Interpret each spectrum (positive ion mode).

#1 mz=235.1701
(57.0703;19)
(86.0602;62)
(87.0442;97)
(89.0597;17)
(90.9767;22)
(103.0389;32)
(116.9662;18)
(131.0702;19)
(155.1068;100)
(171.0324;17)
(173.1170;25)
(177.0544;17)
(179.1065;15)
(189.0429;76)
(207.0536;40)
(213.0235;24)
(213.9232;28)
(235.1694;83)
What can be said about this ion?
Composition C15H23O2+; not identified further. Some main peaks are unassigned, so the spectrum may be mixed. Observed at 51 s.

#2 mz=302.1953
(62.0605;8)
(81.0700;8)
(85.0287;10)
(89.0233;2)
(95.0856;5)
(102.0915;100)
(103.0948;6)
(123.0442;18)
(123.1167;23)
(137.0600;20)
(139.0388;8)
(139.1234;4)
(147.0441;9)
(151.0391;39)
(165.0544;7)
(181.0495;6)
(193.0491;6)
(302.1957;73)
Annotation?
Tentatively CC1(C)CC(OC(=O)CCC(=O)O)CC(C)(C)N1CCO (C15H27NO5, [M+H]+). (p = 0.70). Observed at 53 s.
Peak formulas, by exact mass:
  62.0605 C2H8NO+
  81.0700 C6H9+
  85.0287 C4H5O2+
  95.0856 C7H11+
  102.0915 C5H12NO+
  123.0442 C7H7O2+
  123.1167 C9H15+
  137.0600 C8H9O2+
  139.0388 C7H7O3+
  147.0441 C9H7O2+
  151.0391 C8H7O3+
  165.0544 C9H9O3+
  302.1957 C15H28NO5+ precursor
Structure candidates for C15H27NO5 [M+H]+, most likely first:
  CC1(C)CC(OC(=O)CCC(=O)O)CC(C)(C)N1CCO, p=0.70
  none of these, p=0.30

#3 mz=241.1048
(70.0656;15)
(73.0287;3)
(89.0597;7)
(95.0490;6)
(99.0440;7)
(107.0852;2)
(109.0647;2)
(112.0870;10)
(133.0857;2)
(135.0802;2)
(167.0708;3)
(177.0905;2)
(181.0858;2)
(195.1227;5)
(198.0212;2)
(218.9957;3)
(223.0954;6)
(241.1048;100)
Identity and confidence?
Losses from the precursor: H2O to 223.0954. Low-mass fragments fit 107.0852 C8H11+, 89.0597 C4H9O2+, 73.0287 C3H5O2+, 70.0656 C4H8N+. Often a marker: 89.0597 (polyethylene glycol unit), 70.0656 (proline immonium); isomers are possible. Observed at 54 s.

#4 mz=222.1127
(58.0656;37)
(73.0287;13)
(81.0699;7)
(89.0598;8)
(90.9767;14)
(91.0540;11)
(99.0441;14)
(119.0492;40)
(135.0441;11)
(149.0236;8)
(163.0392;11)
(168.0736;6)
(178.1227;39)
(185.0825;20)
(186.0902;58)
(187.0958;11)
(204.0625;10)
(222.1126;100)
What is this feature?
Tentative composition C12H16NO3+. (p = 0.84). Observed at 54 s.
Peak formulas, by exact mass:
  58.0656 C3H8N+
  73.0287 C3H5O2+
  81.0699 C6H9+
  91.0540 C7H7+
  99.0441 C5H7O2+
  119.0492 C8H7O+
  135.0441 C8H7O2+
  149.0236 C8H5O3+
  163.0392 C9H7O3+
  178.1227 C11H16NO+
  185.0825 C12H11NO+•
  186.0902 C12H12NO+
  222.1126 C12H16NO3+ precursor
Structure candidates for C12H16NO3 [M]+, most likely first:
  C[N+](C)(C)CC(=O)c1ccc(C(=O)O)cc1 (in silico), p=0.12
  C[N+](C)(C)C(C(=O)O)C(=O)c1ccccc1 (in silico), p=0.08
  none of these, p=0.80

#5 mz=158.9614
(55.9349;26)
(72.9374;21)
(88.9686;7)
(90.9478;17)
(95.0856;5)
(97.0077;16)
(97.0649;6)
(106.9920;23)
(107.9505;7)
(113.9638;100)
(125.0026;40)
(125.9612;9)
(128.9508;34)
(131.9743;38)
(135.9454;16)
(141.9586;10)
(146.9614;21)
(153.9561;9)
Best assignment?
Likely inorganic or metal-containing ion. (p = 0.80). Observed at 55 s.

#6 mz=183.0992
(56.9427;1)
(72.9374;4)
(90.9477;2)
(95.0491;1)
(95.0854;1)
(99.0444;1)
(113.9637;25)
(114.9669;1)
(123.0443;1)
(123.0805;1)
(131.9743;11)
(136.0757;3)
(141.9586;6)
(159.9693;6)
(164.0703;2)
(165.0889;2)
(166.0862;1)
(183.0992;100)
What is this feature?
Tentative composition C6H11N6O+. A better scan would help confirm this. Observed at 55 s.

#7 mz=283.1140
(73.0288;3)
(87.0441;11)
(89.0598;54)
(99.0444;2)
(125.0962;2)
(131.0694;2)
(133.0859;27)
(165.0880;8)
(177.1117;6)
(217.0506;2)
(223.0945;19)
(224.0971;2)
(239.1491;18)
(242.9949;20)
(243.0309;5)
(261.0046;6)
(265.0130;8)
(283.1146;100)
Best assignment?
Tentative composition C12H20NaO6+. (p = 0.52). Observed at 56 s.
Peak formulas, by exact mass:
  73.0288 C3H5O2+
  87.0441 C4H7O2+
  89.0598 C4H9O2+
  125.0962 C8H13O+
  133.0859 C6H13O3+
  165.0880 C8H14NaO2+
  177.1117 C8H17O4+
  223.0945 C10H16NaO4+
  283.1146 C12H20NaO6+ precursor

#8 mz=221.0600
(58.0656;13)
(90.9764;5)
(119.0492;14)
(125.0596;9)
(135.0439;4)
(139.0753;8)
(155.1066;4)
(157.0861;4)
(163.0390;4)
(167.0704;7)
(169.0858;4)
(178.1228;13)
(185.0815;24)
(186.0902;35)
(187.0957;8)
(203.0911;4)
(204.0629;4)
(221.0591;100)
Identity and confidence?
Tentative composition C10H10ClN4+. A better scan would help confirm this. Observed at 57 s.

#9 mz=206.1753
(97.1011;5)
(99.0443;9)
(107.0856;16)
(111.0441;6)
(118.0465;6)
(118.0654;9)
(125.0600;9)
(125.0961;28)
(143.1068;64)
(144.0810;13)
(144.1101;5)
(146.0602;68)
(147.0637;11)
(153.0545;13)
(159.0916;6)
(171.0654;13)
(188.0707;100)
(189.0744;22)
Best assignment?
Composition C10H24NO3+; not identified further. A better scan would help confirm this. Some main peaks are unassigned, so the spectrum may be mixed. Observed at 57 s.

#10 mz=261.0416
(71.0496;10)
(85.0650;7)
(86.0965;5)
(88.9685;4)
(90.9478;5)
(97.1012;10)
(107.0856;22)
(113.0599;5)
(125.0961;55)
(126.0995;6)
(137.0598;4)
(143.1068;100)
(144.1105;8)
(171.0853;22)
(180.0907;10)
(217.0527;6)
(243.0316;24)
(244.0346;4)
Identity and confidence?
Losses from the precursor: H2O to 243.0316. Low-mass fragments fit 107.0856 C8H11+, 71.0496 C4H7O+. Observed at 57 s.

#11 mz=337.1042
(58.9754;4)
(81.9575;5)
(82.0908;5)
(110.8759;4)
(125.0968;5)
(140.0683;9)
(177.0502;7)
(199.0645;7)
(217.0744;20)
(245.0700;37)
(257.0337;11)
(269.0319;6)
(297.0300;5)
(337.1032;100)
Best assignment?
Tentative composition C18H18NaO5+. A better scan would help confirm this. Observed at 57 s.

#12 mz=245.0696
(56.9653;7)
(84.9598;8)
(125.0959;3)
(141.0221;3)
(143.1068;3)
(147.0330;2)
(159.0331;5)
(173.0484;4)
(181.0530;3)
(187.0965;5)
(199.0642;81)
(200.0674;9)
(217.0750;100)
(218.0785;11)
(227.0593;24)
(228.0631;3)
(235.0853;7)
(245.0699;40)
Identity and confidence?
Likely metal adduct ion. (p = 0.85). Observed at 58 s.

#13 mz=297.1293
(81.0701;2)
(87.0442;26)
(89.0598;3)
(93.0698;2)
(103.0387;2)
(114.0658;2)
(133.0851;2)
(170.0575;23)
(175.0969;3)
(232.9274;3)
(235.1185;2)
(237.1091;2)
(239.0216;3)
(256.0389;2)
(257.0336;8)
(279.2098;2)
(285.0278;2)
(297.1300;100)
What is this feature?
Low-mass fragments fit 114.0658 C4H8N3O+, 103.0387 C4H7O3+, 93.0698 C7H9+, 89.0598 C4H9O2+, 87.0442 C4H7O2+, 81.0701 C6H9+. Observed at 58 s.

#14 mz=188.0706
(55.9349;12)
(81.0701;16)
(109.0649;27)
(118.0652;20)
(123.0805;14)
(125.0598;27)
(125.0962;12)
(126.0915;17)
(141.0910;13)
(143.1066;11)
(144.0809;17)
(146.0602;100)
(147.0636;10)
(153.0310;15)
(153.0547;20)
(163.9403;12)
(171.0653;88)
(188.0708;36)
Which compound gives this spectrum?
Tentative composition C11H10NO2+. Observed at 58 s.

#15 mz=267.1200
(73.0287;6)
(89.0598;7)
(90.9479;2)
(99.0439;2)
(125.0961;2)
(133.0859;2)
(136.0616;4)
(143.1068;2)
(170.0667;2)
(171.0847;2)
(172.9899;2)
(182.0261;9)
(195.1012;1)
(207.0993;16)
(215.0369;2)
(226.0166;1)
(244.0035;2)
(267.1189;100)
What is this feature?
Tentative composition C12H20NaO5+. (p = 0.60). Observed at 59 s.
Peak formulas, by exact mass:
  73.0287 C3H5O2+
  89.0598 C4H9O2+
  99.0439 C5H7O2+
  125.0961 C8H13O+
  133.0859 C6H13O3+
  143.1068 C8H15O2+
  195.1012 C11H15O3+
  207.0993 C10H16NaO3+
  267.1189 C12H20NaO5+ precursor

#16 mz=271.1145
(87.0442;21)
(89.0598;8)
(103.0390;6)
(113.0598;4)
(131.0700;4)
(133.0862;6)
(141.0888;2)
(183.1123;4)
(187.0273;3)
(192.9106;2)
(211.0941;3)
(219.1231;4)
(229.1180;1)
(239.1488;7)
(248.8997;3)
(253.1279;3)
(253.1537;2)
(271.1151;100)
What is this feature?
Tentative composition C11H20NaO6+. (p = 0.51). Observed at 59 s.
Peak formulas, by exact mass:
  87.0442 C4H7O2+
  89.0598 C4H9O2+
  103.0390 C4H7O3+
  113.0598 C6H9O2+
  131.0700 C6H11O3+
  133.0862 C6H13O3+
  141.0888 C6H14NaO2+
  211.0941 C9H16NaO4+
  219.1231 C10H19O5+
  271.1151 C11H20NaO6+ precursor

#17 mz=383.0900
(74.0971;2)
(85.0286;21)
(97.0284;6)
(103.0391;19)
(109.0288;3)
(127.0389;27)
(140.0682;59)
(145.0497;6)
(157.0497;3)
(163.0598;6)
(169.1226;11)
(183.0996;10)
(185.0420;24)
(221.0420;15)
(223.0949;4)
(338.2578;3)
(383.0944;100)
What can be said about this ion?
Low-mass fragments fit 103.0391 C4H7O3+, 85.0286 C4H5O2+. Observed at 60 s.

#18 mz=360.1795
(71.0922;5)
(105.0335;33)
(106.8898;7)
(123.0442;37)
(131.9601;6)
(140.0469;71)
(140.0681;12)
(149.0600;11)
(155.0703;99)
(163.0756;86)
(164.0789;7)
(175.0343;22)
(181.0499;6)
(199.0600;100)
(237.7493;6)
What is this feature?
Tentative composition C20H26NO5+. (p = 0.81). Observed at 60 s.
Peak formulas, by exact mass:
  105.0335 C7H5O+
  123.0442 C7H7O2+
  140.0469 C7H8O3+•
  149.0600 C9H9O2+
  155.0703 C8H11O3+
  163.0756 C10H11O2+
  181.0499 C9H9O4+
  199.0600 C9H11O5+
Structure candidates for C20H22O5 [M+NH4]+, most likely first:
  Di(propylene glycol) dibenzoate, CC(COCC(C)OC(=O)c1ccccc1)OC(=O)c1ccccc1, p=0.31
  2-(2-benzoyloxypropoxy)propyl benzoate, CC(COC(=O)c1ccccc1)OCC(C)OC(=O)c1ccccc1, p=0.10
  3-(3-benzoyloxypropoxy)propyl benzoate, O=C(OCCCOCCCOC(=O)c1ccccc1)c1ccccc1, p=0.09
  2-(1-benzoyloxypropan-2-yloxy)propyl benzoate, CC(COC(=O)c1ccccc1)OC(C)COC(=O)c1ccccc1, p=0.04
  none of these, p=0.46

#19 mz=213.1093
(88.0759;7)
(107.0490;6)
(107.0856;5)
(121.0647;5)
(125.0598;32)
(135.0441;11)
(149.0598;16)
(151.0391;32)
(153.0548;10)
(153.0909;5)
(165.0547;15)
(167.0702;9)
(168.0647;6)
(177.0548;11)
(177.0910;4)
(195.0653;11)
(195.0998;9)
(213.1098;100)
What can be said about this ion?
Tentative composition C9H18NaO4+. This spectrum alone may not be enough to confirm it. Observed at 60 s.

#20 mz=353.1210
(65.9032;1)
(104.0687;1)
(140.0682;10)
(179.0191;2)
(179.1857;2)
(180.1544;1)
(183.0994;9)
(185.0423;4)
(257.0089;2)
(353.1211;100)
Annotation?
Tentative composition C15H22NaO8+. A better scan would help confirm this. Observed at 61 s.

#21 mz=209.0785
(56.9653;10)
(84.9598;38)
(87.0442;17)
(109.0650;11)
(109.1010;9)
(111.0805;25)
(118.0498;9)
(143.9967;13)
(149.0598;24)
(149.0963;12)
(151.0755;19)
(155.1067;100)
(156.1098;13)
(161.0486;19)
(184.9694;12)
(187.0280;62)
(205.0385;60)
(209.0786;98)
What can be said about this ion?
Tentative composition C9H14NaO4+. This ion alone may not settle the call. Some main peaks are unassigned, so the spectrum may be mixed. Observed at 61 s.

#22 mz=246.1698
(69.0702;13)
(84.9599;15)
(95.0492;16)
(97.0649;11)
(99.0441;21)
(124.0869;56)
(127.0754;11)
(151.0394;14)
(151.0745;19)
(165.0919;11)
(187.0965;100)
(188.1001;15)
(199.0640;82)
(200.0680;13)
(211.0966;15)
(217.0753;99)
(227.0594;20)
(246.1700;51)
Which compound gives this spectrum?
Likely formula C12H24NO4 ([M]+, ion C12H24NO4+). Observed at 62 s.

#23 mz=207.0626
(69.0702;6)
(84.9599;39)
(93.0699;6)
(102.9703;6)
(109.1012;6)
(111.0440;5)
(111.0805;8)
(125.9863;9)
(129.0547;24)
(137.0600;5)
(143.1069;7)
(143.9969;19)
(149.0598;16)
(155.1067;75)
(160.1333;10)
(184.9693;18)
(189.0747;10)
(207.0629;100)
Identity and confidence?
Tentative composition C9H12NaO4+. This ion alone may not settle the call. Some main peaks are unassigned, so the spectrum may be mixed. Observed at 62 s.

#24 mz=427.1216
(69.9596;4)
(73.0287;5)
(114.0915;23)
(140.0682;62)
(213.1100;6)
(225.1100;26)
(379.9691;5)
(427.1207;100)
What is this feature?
Tentative composition C17H24NaO11+. This ion alone may not settle the call. Observed at 63 s.

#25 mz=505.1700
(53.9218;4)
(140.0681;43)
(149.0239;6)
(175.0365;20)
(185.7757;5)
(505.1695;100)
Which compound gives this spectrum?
Tentative composition C23H30NaO11+. A better scan would help confirm this. Observed at 64 s.

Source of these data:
Organism: Homo sapiens
Acquired on: Q Exactive
Study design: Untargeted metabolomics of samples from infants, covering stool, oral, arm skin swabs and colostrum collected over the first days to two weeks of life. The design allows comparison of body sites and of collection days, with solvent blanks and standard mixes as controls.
Material: feces
Extract: ethanol-water (9:1)
Method: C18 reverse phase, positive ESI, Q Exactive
Time: day 1
